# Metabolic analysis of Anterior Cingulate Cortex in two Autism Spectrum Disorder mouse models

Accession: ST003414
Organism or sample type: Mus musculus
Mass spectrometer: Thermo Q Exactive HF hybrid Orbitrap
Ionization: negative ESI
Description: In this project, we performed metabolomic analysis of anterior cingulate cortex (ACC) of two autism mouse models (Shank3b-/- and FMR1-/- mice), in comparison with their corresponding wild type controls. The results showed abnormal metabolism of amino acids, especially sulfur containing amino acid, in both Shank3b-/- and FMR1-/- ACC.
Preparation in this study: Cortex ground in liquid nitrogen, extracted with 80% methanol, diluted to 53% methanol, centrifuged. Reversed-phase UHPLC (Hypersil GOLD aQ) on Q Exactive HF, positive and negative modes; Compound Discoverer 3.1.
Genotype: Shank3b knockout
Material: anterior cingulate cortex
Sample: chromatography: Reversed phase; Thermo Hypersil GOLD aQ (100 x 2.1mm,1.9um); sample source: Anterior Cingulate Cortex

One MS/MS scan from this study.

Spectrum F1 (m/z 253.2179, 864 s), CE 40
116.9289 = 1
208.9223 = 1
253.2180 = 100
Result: Tentative composition C16H29O2-.
